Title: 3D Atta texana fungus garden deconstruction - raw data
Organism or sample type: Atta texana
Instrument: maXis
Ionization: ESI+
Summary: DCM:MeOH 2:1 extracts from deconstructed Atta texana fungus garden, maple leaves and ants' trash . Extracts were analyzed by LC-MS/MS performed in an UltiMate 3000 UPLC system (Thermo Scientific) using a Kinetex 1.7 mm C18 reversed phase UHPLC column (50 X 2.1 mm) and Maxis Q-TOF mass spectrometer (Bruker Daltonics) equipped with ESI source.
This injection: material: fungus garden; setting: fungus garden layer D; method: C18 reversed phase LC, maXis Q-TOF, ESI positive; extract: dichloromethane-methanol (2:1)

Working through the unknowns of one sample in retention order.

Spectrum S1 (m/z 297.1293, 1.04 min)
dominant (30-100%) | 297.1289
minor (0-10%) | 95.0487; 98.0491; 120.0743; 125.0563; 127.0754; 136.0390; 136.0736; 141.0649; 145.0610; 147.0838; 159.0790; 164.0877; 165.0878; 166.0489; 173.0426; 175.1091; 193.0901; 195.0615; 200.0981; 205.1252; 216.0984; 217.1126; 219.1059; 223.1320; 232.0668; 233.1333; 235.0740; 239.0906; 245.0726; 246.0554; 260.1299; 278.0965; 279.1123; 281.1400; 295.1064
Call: Mass differences fit C5H8O4 to 165.0878. By mass alone: 145.0610 C5H9N2O3+, 141.0649 C6H9N2O2+, 127.0754 C7H11O2+.

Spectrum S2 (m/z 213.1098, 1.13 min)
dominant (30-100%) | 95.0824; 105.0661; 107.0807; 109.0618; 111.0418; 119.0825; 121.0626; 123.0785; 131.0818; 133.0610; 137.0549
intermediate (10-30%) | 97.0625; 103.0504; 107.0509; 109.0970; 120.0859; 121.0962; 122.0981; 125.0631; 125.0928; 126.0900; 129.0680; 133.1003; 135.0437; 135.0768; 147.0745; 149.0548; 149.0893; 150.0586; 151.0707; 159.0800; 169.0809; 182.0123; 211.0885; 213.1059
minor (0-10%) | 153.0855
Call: By mass alone: 107.0807 C3H11N2O2+, 105.0661 C3H9N2O2+.

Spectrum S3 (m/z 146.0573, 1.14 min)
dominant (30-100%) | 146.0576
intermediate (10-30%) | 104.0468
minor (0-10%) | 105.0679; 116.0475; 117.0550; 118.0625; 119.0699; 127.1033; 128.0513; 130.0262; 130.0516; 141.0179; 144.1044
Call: Tentative composition C7H9NNaO+.
Peak assignments: 146.0576 precursor; 130.0262 C6H5NNaO+; 118.0625 C6H9NNa+; 116.0475 C6H7NNa+; 104.0468 C5H7NNa+

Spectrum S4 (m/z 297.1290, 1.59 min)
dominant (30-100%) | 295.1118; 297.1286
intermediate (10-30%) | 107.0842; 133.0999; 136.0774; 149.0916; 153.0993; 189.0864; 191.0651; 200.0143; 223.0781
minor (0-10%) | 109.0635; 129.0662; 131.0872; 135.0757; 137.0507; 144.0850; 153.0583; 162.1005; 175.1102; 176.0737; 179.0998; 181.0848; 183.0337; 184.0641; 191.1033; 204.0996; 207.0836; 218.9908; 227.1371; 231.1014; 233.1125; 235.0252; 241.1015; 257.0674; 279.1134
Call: Mass differences fit CH2O2 + H2O to 233.1125, C6H10O5 to 135.0757. By mass alone: 149.0916 C5H13N2O3+.

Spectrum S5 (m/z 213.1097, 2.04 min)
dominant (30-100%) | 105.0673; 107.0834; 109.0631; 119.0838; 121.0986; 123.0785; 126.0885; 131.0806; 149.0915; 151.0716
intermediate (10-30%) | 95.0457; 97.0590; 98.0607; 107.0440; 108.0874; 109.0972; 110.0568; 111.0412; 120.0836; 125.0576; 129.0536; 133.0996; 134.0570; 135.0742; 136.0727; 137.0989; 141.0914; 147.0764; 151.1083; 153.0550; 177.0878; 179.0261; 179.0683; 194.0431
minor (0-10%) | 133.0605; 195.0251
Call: Mass differences fit 2 H2O to 177.0878. By mass alone: 153.0550 C8H9O3+, 149.0915 C5H13N2O3+, 147.0764 C5H11N2O3+, 141.0914 C8H13O2+.

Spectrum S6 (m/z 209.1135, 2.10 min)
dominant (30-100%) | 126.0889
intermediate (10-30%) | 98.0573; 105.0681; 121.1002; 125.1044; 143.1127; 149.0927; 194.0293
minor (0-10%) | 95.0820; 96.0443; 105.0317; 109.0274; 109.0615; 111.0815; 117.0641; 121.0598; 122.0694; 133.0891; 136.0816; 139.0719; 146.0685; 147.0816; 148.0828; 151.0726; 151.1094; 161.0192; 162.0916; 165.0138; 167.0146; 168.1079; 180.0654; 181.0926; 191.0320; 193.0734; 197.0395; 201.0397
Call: Mass differences fit C2H4O2 to 149.0927.

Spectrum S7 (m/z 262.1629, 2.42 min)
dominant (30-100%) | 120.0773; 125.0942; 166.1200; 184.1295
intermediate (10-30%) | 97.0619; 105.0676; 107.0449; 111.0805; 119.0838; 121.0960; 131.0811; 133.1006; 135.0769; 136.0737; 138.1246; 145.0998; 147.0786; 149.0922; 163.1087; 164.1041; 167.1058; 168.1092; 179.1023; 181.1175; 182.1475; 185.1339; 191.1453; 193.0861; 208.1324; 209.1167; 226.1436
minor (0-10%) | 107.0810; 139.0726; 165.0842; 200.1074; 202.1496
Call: Tentative composition C12H24NO5+. A better scan would help confirm this. Much of the strong signal is not assigned to this ion.

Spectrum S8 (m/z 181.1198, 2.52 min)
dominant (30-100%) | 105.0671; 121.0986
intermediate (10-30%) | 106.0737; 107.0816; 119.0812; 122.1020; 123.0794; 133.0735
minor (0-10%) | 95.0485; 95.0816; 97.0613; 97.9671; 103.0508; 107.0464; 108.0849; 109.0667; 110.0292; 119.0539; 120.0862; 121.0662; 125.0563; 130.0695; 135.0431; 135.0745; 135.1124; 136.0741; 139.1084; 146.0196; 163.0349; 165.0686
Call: [M+Na]+ of C9H18O2; best candidate, uncertain: Methyl n-octanoate, CCCCCCCC(=O)OC. A better scan would help confirm this.
Structure candidates for C9H18O2 [M+Na]+, most likely first: 0.54 Methyl n-octanoate, CCCCCCCC(=O)OC; 0.05 Isobutyl valerate, CCCCC(=O)OCC(C)C; 0.41 none of these
Peak assignments: 139.1084 C7H16NaO+

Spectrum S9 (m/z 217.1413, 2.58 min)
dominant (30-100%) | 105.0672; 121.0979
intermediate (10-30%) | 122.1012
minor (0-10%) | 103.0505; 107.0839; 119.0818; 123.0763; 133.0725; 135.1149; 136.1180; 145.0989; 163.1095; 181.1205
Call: Tentative composition C9H22NaO4+. Another ion of the same compound would help confirm this.

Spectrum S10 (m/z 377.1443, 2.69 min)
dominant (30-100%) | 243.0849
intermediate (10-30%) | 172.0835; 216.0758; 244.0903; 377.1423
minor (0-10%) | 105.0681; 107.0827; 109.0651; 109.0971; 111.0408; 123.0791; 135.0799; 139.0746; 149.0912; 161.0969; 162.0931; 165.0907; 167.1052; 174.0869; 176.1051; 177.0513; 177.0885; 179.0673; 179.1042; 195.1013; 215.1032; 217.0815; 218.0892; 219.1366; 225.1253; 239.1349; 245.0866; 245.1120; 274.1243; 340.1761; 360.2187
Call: Likely Riboflavin, Cc1cc2nc3c(=O)[nH]c(=O)nc-3n(CC(O)C(O)C(O)CO)c2cc1C (C17H20N4O6, [M+H]+).
Structure candidates for C17H20N4O6 [M+H]+, most likely first: 0.76 Riboflavin, Cc1cc2nc3c(=O)[nH]c(=O)nc-3n(CC(O)C(O)C(O)CO)c2cc1C; 0.04 Cc1cc2nc(-c3nnco3)c(=O)n(CC(O)C(O)C(O)CO)c2cc1C; 0.03 C=c1nc2c(c(=O)[nH]1)=Nc1cc(C)c(O)cc1N2CC(O)C(O)C(O)CO; 0.17 none of these
Peak assignments: 377.1423 precursor; 216.0758 C11H10N3O2+; 195.1013 C11H15O3+; 165.0907 C10H13O2+; 149.0912 C5H13N2O3+; 109.0651 C7H9O+

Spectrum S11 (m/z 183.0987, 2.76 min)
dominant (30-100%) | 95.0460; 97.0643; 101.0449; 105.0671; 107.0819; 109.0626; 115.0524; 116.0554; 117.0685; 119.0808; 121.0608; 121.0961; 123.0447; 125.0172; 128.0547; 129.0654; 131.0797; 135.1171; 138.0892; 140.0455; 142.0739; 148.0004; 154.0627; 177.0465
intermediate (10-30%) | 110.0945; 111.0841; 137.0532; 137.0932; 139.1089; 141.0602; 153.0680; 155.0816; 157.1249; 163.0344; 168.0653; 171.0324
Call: Mass differences fit CO2 to 139.1089, CH2O2 to 137.0932. By mass alone: 155.0816 C7H11N2O2+, 129.0654 C5H9N2O2+, 119.0808 C4H11N2O2+.

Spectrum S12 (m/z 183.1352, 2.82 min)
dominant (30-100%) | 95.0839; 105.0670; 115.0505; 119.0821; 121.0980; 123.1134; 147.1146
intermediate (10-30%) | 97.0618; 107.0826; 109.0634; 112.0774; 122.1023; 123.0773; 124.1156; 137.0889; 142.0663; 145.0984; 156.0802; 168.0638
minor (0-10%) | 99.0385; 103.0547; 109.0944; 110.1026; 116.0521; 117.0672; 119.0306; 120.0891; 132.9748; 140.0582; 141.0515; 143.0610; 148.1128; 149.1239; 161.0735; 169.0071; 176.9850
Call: Mass differences fit 2 H2O to 147.1146, C2H4O2 to 123.1134.

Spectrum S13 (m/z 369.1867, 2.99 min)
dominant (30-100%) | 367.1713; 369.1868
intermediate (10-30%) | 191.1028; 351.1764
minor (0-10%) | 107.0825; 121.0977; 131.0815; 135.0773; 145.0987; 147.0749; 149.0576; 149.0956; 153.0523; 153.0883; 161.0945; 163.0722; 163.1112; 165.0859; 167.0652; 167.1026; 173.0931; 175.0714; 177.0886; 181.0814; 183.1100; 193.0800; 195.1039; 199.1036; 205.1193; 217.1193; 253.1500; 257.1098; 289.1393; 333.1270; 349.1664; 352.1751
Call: Mass differences fit H2O to 351.1764. By mass alone: 131.0815 C5H11N2O2+.

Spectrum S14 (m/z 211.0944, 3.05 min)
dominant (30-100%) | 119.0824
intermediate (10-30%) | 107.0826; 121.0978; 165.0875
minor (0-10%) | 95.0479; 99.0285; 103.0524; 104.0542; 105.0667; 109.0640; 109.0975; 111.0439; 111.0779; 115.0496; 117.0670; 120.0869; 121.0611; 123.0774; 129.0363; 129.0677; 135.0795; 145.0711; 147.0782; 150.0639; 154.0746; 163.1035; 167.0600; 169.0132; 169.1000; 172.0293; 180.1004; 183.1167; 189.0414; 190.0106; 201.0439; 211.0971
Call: Tentative composition C9H16NaO4+. A better scan would help confirm this.
Peak assignments: 165.0875 C8H14NaO2+; 147.0782 C8H12NaO+; 135.0795 C9H11O+; 123.0774 C6H12NaO+; 111.0779 C5H12NaO+; 111.0439 C6H7O2+; 109.0640 C7H9O+

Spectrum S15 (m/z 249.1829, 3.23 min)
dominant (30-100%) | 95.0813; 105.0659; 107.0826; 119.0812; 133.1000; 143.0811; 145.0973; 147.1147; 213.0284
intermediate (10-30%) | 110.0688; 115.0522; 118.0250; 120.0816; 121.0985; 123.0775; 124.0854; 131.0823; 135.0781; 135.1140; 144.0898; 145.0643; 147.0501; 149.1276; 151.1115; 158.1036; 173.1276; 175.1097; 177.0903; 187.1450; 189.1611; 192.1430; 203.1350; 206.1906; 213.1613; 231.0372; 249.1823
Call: Mass differences fit 2 H2O to 213.1613, C2H4O2 to 189.1611. By mass alone: 105.0659 C3H9N2O2+.

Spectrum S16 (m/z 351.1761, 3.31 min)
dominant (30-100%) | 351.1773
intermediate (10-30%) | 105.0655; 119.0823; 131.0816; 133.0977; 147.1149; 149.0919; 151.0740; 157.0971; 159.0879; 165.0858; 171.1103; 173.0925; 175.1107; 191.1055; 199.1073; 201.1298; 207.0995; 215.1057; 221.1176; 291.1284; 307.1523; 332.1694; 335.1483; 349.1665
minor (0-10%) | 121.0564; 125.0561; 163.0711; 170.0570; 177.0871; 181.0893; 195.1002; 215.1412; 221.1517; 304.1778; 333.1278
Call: Tentative composition C17H28NaO6+. A better scan would help confirm this.
